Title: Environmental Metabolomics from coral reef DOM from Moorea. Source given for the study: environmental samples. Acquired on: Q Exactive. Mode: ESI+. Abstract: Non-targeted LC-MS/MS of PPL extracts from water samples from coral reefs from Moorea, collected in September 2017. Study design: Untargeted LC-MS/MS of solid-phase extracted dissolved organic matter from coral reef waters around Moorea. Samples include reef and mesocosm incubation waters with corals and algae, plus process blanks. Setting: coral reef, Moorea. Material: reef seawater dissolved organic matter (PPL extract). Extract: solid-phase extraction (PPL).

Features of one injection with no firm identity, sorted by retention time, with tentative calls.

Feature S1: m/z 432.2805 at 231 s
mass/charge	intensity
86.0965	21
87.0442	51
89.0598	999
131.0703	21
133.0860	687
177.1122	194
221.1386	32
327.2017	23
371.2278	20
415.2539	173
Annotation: Likely Nonaethylene glycol, OCCOCCOCCOCCOCCOCCOCCOCCOCCO (C18H38O10, [M+NH4]+). Class: Organooxygen compounds.
Chance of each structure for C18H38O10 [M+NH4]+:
Nonaethylene glycol, OCCOCCOCCOCCOCCOCCOCCOCCOCCO: 0.88
not listed: 0.12
Annotated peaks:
m/z 415.2539 C18H39O10+ loss of NH3
m/z 177.1122 C8H17O4+
m/z 133.0860 C6H13O3+
m/z 89.0598 C4H9O2+
m/z 87.0442 C4H7O2+

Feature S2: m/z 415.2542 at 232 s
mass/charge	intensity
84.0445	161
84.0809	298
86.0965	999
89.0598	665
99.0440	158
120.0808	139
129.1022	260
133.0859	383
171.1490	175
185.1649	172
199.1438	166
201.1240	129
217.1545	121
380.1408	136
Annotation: Low-mass fragments fit 171.1490 C9H19N2O+, 133.0859 C6H13O3+, 129.1022 C6H13N2O+, 120.0808 C8H10N+, 99.0440 C5H7O2+, 89.0598 C4H9O2+, 86.0965 C5H12N+, 84.0809 C5H10N+, 84.0445 C4H6NO+.

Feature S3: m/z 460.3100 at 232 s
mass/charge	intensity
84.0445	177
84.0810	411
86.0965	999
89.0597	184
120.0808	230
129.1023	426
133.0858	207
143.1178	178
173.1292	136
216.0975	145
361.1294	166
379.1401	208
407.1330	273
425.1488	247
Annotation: Ion formula probably C20H46NO10+. This scan alone may not settle the call.

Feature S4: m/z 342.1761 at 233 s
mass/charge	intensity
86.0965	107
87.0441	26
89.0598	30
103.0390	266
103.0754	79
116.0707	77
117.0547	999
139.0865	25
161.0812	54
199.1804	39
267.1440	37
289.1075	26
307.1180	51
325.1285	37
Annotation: C13H28NO9+; most likely C13H24O9 as [M+NH4]+. No structure assigned. This scan alone may not settle the call.
Annotated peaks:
m/z 161.0812 C7H13O4+
m/z 117.0547 C5H9O3+
m/z 103.0754 C5H11O2+
m/z 103.0390 C4H7O3+

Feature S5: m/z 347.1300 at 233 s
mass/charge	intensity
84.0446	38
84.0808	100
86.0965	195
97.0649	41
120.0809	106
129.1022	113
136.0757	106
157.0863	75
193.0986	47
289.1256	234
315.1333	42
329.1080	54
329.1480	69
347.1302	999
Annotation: Low-mass fragments fit 157.0863 C8H13O3+, 136.0757 C8H10NO+, 129.1022 C6H13N2O+, 120.0809 C8H10N+, 97.0649 C6H9O+, 86.0965 C5H12N+, 84.0808 C5H10N+, 84.0446 C4H6NO+.

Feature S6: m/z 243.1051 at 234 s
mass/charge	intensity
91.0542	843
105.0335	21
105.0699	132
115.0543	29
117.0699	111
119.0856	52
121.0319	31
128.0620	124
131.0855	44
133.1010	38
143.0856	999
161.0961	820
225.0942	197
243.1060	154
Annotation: C12H19O3S+; most likely C12H18O3S as [M+H]+. No structure assigned. Class: Benzene and substituted derivatives.
Annotated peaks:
m/z 243.1060 C12H19O3S+ (precursor)
m/z 225.0942 C12H17O2S+ loss of H2O
m/z 161.0961 C11H13O+ loss of CH6O2S
m/z 143.0856 C11H11+
m/z 131.0855 C10H11+
m/z 128.0620 C10H8+•
m/z 119.0856 C9H11+
m/z 117.0699 C9H9+
m/z 105.0699 C8H9+
m/z 91.0542 C7H7+

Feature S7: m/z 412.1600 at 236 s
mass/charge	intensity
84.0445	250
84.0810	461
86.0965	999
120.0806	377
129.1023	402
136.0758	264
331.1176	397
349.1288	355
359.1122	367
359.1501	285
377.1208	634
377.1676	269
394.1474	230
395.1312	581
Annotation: Ion formula probably C19H26NO9+.
Annotated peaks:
m/z 359.1122 C19H19O7+ loss of 2 H2O + NH3
m/z 349.1288 C18H21O7+ loss of CH5NO2
m/z 331.1176 C18H19O6+ loss of CH7NO3
m/z 136.0758 C8H10NO+
m/z 120.0806 C8H10N+
m/z 86.0965 C5H12N+
m/z 84.0810 C5H10N+
m/z 84.0445 C4H6NO+

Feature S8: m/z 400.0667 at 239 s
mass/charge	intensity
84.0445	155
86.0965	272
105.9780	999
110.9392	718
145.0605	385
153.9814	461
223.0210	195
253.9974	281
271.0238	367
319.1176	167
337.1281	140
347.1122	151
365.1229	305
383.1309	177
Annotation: C12H22N3O6S3+; most likely C12H21N3O6S3 as [M+H]+. No structure assigned.
Annotated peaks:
m/z 271.0238 C7H15N2O3S3+
m/z 253.9974 C7H12NO3S3+
m/z 223.0210 C6H11N2O3S2+
m/z 153.9814 C2H4NO5S+
m/z 145.0605 C5H9N2O3+
m/z 86.0965 C5H12N+
m/z 84.0445 C4H6NO+

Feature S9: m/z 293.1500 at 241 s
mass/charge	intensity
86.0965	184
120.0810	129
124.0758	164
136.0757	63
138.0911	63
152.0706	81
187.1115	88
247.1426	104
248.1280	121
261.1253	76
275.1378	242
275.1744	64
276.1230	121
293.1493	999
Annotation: Ion formula probably C15H21N2O4+.
Annotated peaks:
m/z 293.1493 C15H21N2O4+ (precursor)
m/z 276.1230 C15H18NO4+ loss of NH3
m/z 248.1280 C14H18NO3+ loss of CH3NO
m/z 187.1115 C13H15O+
m/z 152.0706 C8H10NO2+
m/z 138.0911 C8H12NO+
m/z 136.0757 C8H10NO+
m/z 124.0758 C7H10NO+
m/z 120.0810 C8H10N+
m/z 86.0965 C5H12N+

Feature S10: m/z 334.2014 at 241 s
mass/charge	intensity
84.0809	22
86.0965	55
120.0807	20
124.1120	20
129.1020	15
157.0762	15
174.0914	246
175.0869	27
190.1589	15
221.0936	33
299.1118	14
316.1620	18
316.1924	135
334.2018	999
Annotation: C19H28NO4+; most likely C19H27NO4 as [M+H]+. No structure assigned.
Annotated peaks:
m/z 334.2018 C19H28NO4+ (precursor)
m/z 190.1589 C13H20N+
m/z 174.0914 C11H12NO+
m/z 124.1120 C8H14N+
m/z 120.0807 C8H10N+
m/z 86.0965 C5H12N+
m/z 84.0809 C5H10N+

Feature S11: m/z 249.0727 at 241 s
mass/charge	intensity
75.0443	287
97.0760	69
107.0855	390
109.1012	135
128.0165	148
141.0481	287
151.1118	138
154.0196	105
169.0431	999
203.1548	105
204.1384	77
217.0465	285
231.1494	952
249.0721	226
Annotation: Losses from the precursor: CH4O to 217.0465. Low-mass fragments fit 109.1012 C8H13+, 107.0855 C8H11+, 75.0443 C3H7O2+.

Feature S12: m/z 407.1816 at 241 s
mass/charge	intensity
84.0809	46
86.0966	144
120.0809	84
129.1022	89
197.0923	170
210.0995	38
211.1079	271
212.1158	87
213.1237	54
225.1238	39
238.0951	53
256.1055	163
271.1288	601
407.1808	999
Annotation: Ion formula probably C20H27N2O7+.
Annotated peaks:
m/z 407.1808 C20H27N2O7+ (precursor)
m/z 271.1288 C12H19N2O5+
m/z 256.1055 C11H16N2O5+•
m/z 225.1238 C11H17N2O3+
m/z 213.1237 C10H17N2O3+
m/z 212.1158 C10H16N2O3+•
m/z 211.1079 C10H15N2O3+
m/z 197.0923 C9H13N2O3+
m/z 129.1022 C6H13N2O+
m/z 120.0809 C8H10N+
m/z 86.0966 C5H12N+
m/z 84.0809 C5H10N+

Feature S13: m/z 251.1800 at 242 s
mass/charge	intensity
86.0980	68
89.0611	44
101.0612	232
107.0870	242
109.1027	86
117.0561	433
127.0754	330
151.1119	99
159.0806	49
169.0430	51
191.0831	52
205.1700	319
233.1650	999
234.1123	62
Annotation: Not annotated.

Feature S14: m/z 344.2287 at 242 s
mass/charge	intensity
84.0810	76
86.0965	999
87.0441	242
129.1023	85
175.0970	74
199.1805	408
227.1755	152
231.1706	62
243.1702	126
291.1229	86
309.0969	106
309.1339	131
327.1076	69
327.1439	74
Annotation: Low-mass fragments fit 129.1023 C6H13N2O+, 87.0441 C4H7O2+, 86.0965 C5H12N+, 84.0810 C5H10N+.

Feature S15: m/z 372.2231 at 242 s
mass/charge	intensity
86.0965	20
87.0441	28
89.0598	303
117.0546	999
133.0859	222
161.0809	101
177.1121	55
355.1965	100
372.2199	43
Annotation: Likely COC(=O)COCCOCCOCCOCCOCCOCCO (C15H30O9, [M+NH4]+). Class: Carboxylic acids and derivatives.
Chance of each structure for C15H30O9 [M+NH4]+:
COC(=O)COCCOCCOCCOCCOCCOCCO: 0.73
O=C(O)CCOCCOCCOCCOCCOCCOCCO: 0.05
not listed: 0.22
Annotated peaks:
m/z 372.2199 C15H34NO9+ (precursor)
m/z 355.1965 C15H31O9+ loss of NH3
m/z 177.1121 C8H17O4+
m/z 161.0809 C7H13O4+
m/z 133.0859 C6H13O3+
m/z 117.0546 C5H9O3+
m/z 89.0598 C4H9O2+

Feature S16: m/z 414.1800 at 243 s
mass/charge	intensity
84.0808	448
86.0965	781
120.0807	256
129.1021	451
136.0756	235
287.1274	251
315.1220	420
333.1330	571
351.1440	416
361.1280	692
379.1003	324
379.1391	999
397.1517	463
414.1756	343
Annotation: Likely metal adduct ion.

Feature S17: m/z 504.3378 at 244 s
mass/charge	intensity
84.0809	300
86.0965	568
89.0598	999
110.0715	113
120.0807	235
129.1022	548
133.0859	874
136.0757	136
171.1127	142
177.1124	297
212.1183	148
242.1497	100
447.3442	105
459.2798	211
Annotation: Ion formula probably C22H50NO11+.
Annotated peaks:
m/z 459.2798 C20H43O11+ loss of C2H7N
m/z 177.1124 C8H17O4+
m/z 133.0859 C6H13O3+
m/z 89.0598 C4H9O2+

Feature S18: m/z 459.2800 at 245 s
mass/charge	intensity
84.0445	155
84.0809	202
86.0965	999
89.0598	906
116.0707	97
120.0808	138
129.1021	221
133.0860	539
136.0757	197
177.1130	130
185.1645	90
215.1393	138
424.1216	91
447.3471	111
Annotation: Low-mass fragments fit 136.0757 C8H10NO+, 133.0860 C6H13O3+, 129.1021 C6H13N2O+, 120.0808 C8H10N+, 116.0707 C5H10NO2+, 89.0598 C4H9O2+, 86.0965 C5H12N+, 84.0809 C5H10N+, 84.0445 C4H6NO+.

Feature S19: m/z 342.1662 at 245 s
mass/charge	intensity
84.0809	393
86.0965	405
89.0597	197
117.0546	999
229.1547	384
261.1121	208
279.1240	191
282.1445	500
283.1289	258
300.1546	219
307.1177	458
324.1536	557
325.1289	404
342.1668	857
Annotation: Ion formula probably C15H24N3O6+.
Annotated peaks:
m/z 342.1668 C15H24N3O6+ (precursor)
m/z 300.1546 C13H22N3O5+ loss of C2H2O
m/z 283.1289 C13H19N2O5+ loss of C2H5NO
m/z 282.1445 C13H20N3O4+ loss of C2H4O2
m/z 229.1547 C11H21N2O3+
m/z 117.0546 C5H9O3+
m/z 89.0597 C4H9O2+
m/z 86.0965 C5H12N+
m/z 84.0809 C5H10N+

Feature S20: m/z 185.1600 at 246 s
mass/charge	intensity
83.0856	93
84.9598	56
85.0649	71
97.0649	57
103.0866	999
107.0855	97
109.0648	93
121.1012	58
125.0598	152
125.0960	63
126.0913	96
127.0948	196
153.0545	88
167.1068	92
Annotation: No confident match or formula.

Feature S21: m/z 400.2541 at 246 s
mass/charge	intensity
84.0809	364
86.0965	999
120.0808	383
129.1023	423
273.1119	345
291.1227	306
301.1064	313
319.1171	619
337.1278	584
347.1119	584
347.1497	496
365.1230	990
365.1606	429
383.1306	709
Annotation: Composition C17H38NO9+; not identified further. Much of the strong signal is not assigned to this ion.

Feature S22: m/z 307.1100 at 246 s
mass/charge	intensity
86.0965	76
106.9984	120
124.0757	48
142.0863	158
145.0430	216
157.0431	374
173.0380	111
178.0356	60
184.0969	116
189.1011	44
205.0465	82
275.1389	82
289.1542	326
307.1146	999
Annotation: Low-mass fragments fit 142.0863 C7H12NO2+, 124.0757 C7H10NO+, 86.0965 C5H12N+.

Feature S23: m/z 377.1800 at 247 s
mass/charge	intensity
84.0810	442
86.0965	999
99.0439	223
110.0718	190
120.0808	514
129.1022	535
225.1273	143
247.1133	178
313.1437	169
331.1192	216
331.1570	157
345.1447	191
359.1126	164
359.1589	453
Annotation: Low-mass fragments fit 129.1022 C6H13N2O+, 120.0808 C8H10N+, 110.0718 C5H8N3+, 99.0439 C5H7O2+, 86.0965 C5H12N+, 84.0810 C5H10N+. Candidate ion formulas, none certain: C21H27ClFN2O+ 0.15.

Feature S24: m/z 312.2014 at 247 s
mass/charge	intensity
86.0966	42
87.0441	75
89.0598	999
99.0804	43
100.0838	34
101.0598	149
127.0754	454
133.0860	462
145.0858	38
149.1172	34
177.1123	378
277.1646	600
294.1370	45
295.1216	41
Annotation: C13H30NO7+; most likely C13H26O7 as [M+NH4]+. No structure assigned.
Annotated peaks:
m/z 277.1646 C13H25O6+ loss of H2O + NH3
m/z 177.1123 C8H17O4+
m/z 133.0860 C6H13O3+
m/z 127.0754 C7H11O2+
m/z 101.0598 C5H9O2+
m/z 99.0804 C6H11O+
m/z 89.0598 C4H9O2+
m/z 87.0441 C4H7O2+

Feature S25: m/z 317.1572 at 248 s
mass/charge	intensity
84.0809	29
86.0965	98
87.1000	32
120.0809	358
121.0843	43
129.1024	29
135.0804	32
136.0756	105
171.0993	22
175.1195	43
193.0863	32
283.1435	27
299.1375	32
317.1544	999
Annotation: Low-mass fragments fit 136.0756 C8H10NO+, 135.0804 C9H11O+, 129.1024 C6H13N2O+, 120.0809 C8H10N+, 86.0965 C5H12N+, 84.0809 C5H10N+.

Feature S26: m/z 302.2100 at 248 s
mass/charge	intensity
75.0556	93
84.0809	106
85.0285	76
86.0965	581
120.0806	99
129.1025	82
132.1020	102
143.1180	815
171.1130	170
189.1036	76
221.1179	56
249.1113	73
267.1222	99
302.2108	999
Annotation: Low-mass fragments fit 132.1020 C6H14NO2+, 120.0806 C8H10N+, 86.0965 C5H12N+, 85.0285 C4H5O2+, 84.0809 C5H10N+, 75.0556 C2H7N2O+.

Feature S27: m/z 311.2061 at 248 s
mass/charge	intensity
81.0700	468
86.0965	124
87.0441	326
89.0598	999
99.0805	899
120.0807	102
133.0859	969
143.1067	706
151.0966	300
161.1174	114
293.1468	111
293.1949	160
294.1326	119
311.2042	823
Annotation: Losses from the precursor: H2O to 293.1949. Low-mass fragments fit 161.1174 C8H17O3+, 151.0966 C6H15O4+, 133.0859 C6H13O3+, 120.0807 C8H10N+, 99.0805 C6H11O+, 89.0598 C4H9O2+, 87.0441 C4H7O2+, 86.0965 C5H12N+, 81.0700 C6H9+.

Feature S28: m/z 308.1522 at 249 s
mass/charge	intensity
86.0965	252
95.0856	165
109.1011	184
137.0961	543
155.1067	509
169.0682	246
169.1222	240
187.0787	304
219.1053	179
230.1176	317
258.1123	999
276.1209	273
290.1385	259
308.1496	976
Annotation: Low-mass fragments fit 169.1222 C10H17O2+, 155.1067 C9H15O2+, 137.0961 C9H13O+, 109.1011 C8H13+, 95.0856 C7H11+, 86.0965 C5H12N+.

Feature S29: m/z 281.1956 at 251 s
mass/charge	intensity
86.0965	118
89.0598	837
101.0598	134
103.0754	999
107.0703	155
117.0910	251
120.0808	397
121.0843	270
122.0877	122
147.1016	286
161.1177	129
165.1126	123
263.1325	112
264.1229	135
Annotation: Low-mass fragments fit 165.1126 C7H17O4+, 161.1177 C8H17O3+, 147.1016 C7H15O3+, 120.0808 C8H10N+, 117.0910 C6H13O2+, 107.0703 C4H11O3+, 103.0754 C5H11O2+, 89.0598 C4H9O2+, 86.0965 C5H12N+.
